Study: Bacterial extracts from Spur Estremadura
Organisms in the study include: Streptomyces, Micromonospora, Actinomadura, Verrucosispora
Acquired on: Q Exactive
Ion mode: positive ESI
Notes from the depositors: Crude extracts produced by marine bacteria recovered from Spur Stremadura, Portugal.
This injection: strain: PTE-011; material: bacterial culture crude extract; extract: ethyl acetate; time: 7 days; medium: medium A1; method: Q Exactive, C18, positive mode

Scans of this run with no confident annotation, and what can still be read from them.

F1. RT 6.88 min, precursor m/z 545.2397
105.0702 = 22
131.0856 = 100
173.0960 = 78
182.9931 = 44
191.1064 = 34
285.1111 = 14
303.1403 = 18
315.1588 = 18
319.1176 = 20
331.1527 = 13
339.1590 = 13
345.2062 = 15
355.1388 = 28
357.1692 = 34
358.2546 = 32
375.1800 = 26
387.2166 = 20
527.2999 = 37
Ion formula probably C30H41O5S2+. This ion alone may not settle the call.
Annotated peaks: m/z 105.0702 C8H9+ | m/z 131.0856 C10H11+ | m/z 173.0960 C12H13O+ | m/z 182.9931 C8H7OS2+ | m/z 191.1064 C12H15O2+ | m/z 315.1588 C19H23O4+ | m/z 331.1527 C23H23S+ | m/z 339.1590 C21H23O4+ | m/z 345.2062 C21H29O4+ | m/z 357.1692 C21H25O5+ | m/z 375.1800 C25H27OS+

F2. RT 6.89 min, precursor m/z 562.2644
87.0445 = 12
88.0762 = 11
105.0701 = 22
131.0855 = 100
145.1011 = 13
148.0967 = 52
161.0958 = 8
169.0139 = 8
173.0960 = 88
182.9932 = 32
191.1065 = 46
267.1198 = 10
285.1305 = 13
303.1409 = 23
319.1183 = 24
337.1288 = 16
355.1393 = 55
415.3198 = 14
Ion formula probably C30H44NO5S2+.
Annotated peaks: m/z 87.0445 C4H7O2+ | m/z 105.0701 C8H9+ | m/z 131.0855 C10H11+ | m/z 145.1011 C11H13+ | m/z 161.0958 C11H13O+ | m/z 173.0960 C12H13O+ | m/z 182.9932 C8H7OS2+ | m/z 191.1065 C12H15O2+ | m/z 267.1198 C18H19S+ | m/z 285.1305 C18H21OS+ | m/z 303.1409 C18H23O2S+ | m/z 319.1183 C18H23OS2+ | m/z 337.1288 C18H25O2S2+ | m/z 355.1393 C18H27O3S2+

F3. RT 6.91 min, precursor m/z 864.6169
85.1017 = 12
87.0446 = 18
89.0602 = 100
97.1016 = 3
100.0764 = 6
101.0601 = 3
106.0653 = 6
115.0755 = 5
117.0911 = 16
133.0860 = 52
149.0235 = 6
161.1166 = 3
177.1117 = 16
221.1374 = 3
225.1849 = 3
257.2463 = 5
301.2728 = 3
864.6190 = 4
Low-mass fragments fit 133.0860 C6H13O3+, 117.0911 C6H13O2+, 106.0653 C7H8N+, 100.0764 C5H10NO+, 89.0602 C4H9O2+, 87.0446 C4H7O2+, 85.1017 C6H13+. Commonly read as 133.0860 (polyethylene glycol unit), 89.0602 (polyethylene glycol unit), though other structures fit. Formula: undetermined. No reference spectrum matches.

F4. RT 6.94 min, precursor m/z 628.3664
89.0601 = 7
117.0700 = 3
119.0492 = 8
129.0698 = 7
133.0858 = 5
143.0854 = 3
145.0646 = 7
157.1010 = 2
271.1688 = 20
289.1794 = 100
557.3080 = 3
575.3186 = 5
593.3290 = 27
Losses from the precursor: H2O + NH3 to 593.3290. Low-mass fragments fit 129.0698 C10H9+, 89.0601 C4H9O2+. Candidate ion formulas, none certain: C30H55NNaO11+, score 0.12. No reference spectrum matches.

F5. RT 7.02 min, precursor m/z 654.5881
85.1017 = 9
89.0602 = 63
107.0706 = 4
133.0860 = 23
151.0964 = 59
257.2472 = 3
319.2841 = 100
Tentatively Triethylene Glycol Monododecyl Ether, CCCCCCCCCCCCOCCOCCOCCO or a related isomer (C18H38O4, [2M+NH4]+). This ion alone may not settle the call.
Annotated peaks: m/z 85.1017 C6H13+ | m/z 151.0964 C6H15O4+ | m/z 319.2841 C18H39O4+

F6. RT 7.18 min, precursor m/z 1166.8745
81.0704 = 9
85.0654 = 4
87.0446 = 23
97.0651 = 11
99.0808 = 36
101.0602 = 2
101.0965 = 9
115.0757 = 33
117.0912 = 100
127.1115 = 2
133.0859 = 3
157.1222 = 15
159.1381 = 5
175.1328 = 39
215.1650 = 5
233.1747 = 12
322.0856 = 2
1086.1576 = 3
Low-mass fragments fit 117.0912 C6H13O2+, 115.0757 C6H11O2+, 101.0965 C6H13O+, 99.0808 C6H11O+, 97.0651 C6H9O+, 87.0446 C4H7O2+, 81.0704 C6H9+. Formula: undetermined. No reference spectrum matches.

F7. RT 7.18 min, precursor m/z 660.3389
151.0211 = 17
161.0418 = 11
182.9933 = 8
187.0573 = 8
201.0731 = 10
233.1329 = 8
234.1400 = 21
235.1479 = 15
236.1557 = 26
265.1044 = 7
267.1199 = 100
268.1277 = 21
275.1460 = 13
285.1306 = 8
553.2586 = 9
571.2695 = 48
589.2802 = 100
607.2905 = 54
Formula: undetermined. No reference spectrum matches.

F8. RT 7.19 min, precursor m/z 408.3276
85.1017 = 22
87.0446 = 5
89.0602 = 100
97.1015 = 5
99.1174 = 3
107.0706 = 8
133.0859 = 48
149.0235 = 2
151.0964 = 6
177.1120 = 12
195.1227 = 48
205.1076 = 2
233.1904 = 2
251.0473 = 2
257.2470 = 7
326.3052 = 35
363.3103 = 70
Low-mass fragments fit 133.0859 C6H13O3+, 107.0706 C4H11O3+, 89.0602 C4H9O2+, 85.1017 C6H13+. Commonly read as 133.0859 (polyethylene glycol unit), 89.0602 (polyethylene glycol unit), though other structures fit. Formula: undetermined. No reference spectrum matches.
